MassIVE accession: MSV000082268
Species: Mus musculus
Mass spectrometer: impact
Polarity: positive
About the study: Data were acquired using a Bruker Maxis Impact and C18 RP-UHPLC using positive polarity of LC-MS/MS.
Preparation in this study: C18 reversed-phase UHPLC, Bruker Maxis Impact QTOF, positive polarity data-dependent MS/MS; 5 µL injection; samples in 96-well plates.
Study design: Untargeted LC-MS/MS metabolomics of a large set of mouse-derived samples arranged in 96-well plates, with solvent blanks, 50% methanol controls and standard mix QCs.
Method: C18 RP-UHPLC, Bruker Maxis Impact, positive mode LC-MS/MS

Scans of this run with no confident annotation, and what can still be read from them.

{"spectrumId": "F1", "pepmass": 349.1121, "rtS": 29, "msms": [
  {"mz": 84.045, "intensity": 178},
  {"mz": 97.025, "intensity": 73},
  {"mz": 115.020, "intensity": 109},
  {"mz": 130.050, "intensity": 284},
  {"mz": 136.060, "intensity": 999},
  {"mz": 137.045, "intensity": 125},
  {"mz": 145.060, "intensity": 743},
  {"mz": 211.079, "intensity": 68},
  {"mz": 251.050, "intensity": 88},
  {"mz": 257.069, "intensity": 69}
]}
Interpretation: Low-mass fragments fit 145.060 C5H9N2O3+, 130.050 C5H8NO3+, 84.045 C4H6NO+. Often a marker: 84.045 (glutamate or glutamine fragment); isomers are possible. No confident formula. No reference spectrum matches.

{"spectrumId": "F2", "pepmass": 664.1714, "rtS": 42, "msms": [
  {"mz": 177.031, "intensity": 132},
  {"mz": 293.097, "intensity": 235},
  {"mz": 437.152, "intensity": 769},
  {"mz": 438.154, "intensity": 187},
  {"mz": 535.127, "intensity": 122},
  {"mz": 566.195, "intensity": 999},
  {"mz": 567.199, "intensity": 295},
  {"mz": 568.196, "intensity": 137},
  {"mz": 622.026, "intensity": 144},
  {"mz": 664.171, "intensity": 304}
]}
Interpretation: Losses from the precursor: H3PO4 to 566.195, C5H7NO3 to 535.127. No confident formula. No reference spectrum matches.

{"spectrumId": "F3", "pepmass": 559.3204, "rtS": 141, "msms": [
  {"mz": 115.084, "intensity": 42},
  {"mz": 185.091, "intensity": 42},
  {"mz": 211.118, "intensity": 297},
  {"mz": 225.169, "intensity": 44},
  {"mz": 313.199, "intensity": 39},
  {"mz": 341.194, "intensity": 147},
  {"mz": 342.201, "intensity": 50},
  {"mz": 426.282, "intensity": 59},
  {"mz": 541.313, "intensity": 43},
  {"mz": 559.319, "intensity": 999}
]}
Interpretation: Ion C23H43N8O8+, likely [M+H]+ of C23H42N8O8; structure open.
Peaks:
- m/z 559.319 C23H43N8O8+ (precursor)
- m/z 342.201 C16H28N3O5+
- m/z 313.199 C17H29O5+
- m/z 225.169 C11H21N4O+
- m/z 185.091 C8H13N2O3+

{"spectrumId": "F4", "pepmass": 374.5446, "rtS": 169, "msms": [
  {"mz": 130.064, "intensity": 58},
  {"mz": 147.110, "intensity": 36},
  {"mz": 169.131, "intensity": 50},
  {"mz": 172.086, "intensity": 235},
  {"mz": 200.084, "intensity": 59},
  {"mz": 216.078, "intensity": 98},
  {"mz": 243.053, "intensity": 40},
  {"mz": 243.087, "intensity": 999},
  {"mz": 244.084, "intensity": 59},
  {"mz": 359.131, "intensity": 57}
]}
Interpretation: Low-mass fragments fit 172.086 C10H10N3+, 130.064 C9H8N+. No confident formula. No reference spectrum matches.

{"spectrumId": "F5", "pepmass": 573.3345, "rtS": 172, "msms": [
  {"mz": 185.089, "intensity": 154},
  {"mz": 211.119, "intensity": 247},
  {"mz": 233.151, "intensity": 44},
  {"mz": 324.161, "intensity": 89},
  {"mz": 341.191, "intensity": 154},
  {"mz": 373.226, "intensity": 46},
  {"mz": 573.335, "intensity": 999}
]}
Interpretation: Ion formula probably C24H45N8O8+.
Peaks:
- m/z 573.335 C24H45N8O8+ (precursor)
- m/z 324.161 C9H22N7O6+
- m/z 233.151 C15H21O2+
- m/z 211.119 C11H17NO3+•
- m/z 185.089 C6H11N5O2+•

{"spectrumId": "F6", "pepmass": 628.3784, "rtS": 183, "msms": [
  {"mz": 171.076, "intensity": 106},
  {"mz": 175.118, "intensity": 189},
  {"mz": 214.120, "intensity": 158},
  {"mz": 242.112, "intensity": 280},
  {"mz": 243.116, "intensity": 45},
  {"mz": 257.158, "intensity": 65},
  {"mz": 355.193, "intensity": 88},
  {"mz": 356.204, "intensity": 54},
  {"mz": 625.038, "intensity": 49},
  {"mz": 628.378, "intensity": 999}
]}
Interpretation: Ion C27H50N9O8+, likely [M+H]+ of C27H49N9O8; structure open.
Peaks:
- m/z 628.378 C27H50N9O8+ (precursor)
- m/z 355.193 C11H27N6O7+
- m/z 257.158 C9H19N7O2+•
- m/z 242.112 C10H16N3O4+
- m/z 214.120 C12H14N4+•
- m/z 175.118 C6H15N4O2+
- m/z 171.076 C7H11N2O3+

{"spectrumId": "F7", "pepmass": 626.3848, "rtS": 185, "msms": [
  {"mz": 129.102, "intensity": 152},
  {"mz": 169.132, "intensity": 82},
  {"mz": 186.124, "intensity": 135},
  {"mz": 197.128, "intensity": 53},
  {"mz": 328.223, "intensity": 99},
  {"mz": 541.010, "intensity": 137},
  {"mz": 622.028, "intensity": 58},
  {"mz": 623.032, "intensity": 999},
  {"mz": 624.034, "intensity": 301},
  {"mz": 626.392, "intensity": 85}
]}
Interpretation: Ion C29H52N7O8+, likely [M+H]+ of C29H51N7O8; structure open. Some main peaks are unassigned, so the spectrum may be mixed.

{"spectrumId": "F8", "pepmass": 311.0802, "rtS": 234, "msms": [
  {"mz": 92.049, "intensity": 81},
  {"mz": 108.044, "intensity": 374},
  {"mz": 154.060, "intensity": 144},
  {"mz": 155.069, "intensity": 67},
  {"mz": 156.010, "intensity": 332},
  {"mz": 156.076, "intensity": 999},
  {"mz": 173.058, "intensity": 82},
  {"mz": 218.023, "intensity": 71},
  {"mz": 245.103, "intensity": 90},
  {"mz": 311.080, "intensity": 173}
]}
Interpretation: [M+H]+ of C12H14N4O4S, probably Sulfadimethoxine, COc1cc(NS(=O)(=O)c2ccc(N)cc2)nc(OC)n1.
Peaks:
- m/z 311.080 C12H15N4O4S+ (precursor)
- m/z 245.103 C12H13N4O2+
- m/z 218.023 C6H8N3O4S+ (*S(=O)(=O)Nc1cc(OC)nc(OC)n1)
- m/z 156.076 C6H10N3O2+ (*Nc1cc(OC)nc(OC)n1)
- m/z 156.010 C6H6NO2S+ (*S(=O)(=O)c1ccc(N)cc1)
- m/z 155.069 C8H11O3+
- m/z 154.060 C6H8N3O2+ (*Nc1cc(OC)nc(OC)n1)
- m/z 108.044 C6H6NO+
- m/z 92.049 C6H6N+ (*c1ccc(N)cc1)
Structure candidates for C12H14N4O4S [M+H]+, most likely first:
- 0.79 Sulfadimethoxine, COc1cc(NS(=O)(=O)c2ccc(N)cc2)nc(OC)n1
- 0.09 sulphamoprine, COc1cc(OC)nc(NS(=O)(=O)c2ccc(N)cc2)n1
- 0.05 Sulfadoxine, COc1ncnc(NS(=O)(=O)c2ccc(N)cc2)c1OC
- 0.07 other

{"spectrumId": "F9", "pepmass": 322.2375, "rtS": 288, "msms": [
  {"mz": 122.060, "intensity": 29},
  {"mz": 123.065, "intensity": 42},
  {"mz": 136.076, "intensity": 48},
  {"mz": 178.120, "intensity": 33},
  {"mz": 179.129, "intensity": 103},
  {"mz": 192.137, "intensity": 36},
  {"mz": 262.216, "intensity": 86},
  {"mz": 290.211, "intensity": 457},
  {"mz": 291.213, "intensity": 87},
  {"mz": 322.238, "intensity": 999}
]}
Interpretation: Tentatively methyl 12-(5-hydroxy-6-methyl-2-pyridinyl)dodecanoate, COC(=O)CCCCCCCCCCCc1ccc(O)c(C)n1 or a related isomer (C19H31NO3, [M+H]+).
Peaks:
- m/z 322.238 C19H32NO3+ (precursor)
- m/z 290.211 C18H28NO2+
- m/z 262.216 C17H28NO+
- m/z 192.137 C12H18NO+
- m/z 179.129 C11H17NO+•
- m/z 136.076 C8H10NO+
- m/z 122.060 C7H8NO+
Structure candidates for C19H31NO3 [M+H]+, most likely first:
- 0.27 methyl 12-(5-hydroxy-6-methyl-2-pyridinyl)dodecanoate, COC(=O)CCCCCCCCCCCc1ccc(O)c(C)n1
- 0.73 other

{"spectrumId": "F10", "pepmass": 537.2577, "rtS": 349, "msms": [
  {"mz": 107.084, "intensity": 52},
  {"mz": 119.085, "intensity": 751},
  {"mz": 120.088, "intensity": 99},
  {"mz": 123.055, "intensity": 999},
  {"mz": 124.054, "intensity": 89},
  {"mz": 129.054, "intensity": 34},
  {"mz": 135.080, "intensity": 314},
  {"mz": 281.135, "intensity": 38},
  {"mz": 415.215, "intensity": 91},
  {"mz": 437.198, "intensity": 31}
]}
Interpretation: Low-mass fragments fit 135.080 C9H11O+, 123.055 C6H7N2O+, 119.085 C9H11+. No confident formula. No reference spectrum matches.

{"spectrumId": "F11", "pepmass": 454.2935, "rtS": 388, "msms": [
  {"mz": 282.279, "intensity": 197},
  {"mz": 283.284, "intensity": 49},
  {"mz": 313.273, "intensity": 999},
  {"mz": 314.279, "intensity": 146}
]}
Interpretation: Probably LPE 16:0, C21H44NO7P, as [M+H]+.
Peaks:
- m/z 313.273 C19H37O3+
- m/z 282.279 C18H36NO+

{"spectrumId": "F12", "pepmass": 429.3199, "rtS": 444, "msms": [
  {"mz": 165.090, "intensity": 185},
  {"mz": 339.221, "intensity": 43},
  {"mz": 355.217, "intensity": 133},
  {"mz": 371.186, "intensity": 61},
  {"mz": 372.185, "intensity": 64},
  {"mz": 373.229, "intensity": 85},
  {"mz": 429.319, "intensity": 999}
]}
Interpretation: Ion formula probably C24H45O6+. This scan alone may not settle the call.

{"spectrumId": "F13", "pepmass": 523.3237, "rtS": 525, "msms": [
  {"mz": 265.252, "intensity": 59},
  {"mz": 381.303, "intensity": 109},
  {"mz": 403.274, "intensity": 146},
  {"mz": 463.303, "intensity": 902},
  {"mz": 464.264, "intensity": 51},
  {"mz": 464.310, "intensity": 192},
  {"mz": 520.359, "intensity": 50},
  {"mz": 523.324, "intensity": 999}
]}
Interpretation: Tentatively 2,3-diacetyloxypropyl 12-acetyloxyoctadecanoate, CCCCCCC(CCCCCCCCCCC(=O)OCC(COC(C)=O)OC(C)=O)OC(C)=O or a related isomer (C27H48O8, [M+Na]+).
Peaks:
- m/z 523.324 C27H48NaO8+ (precursor)
- m/z 265.252 C18H33O+
Structure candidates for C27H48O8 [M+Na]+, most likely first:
- 0.37 2,3-diacetyloxypropyl 12-acetyloxyoctadecanoate, CCCCCCC(CCCCCCCCCCC(=O)OCC(COC(C)=O)OC(C)=O)OC(C)=O
- 0.07 1,3-diacetyloxypropan-2-yl 12-acetyloxyoctadecanoate, CCCCCCC(CCCCCCCCCCC(=O)OC(COC(C)=O)COC(C)=O)OC(C)=O
- 0.06 CCCCCCCC(CCCCCCCCCC(=O)OCC(COC(C)=O)OC(C)=O)OC(C)=O
- 0.03 2,3-diacetyloxypropyl 3-acetyloxyoctadecanoate, CCCCCCCCCCCCCCCC(CC(=O)OCC(COC(C)=O)OC(C)=O)OC(C)=O
- 0.47 other

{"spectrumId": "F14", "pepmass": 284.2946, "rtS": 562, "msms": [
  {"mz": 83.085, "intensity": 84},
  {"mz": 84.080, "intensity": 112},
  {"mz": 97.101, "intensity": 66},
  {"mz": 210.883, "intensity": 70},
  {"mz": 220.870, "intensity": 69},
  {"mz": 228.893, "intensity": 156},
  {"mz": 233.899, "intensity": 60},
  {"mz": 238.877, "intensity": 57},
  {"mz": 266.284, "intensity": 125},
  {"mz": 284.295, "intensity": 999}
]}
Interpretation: The ion is C18H38NO+. Possibly formed in the source.

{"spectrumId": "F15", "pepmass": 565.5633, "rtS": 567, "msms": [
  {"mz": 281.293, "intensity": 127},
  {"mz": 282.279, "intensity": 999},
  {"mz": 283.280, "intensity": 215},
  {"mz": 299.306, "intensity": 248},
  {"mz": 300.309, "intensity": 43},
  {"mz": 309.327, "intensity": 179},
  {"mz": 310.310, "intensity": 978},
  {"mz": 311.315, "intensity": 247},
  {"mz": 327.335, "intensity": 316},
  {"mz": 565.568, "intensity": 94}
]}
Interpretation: Likely N-[2-(hexadecanoylamino)ethyl]octadecanamide, CCCCCCCCCCCCCCCCCC(=O)NCCNC(=O)CCCCCCCCCCCCCCC or a close isomer (C36H72N2O2, [M+H]+). Likely class: Fatty Acyls.
Peaks:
- m/z 565.568 C36H73N2O2+ (precursor)
- m/z 327.335 C20H43N2O+
- m/z 310.310 C20H40NO+
- m/z 299.306 C18H39N2O+
- m/z 282.279 C18H36NO+
- m/z 281.293 C18H37N2+
Structure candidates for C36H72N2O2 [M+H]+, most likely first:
- 0.73 N-[2-(hexadecanoylamino)ethyl]octadecanamide, CCCCCCCCCCCCCCCCCC(=O)NCCNC(=O)CCCCCCCCCCCCCCC
- 0.27 other
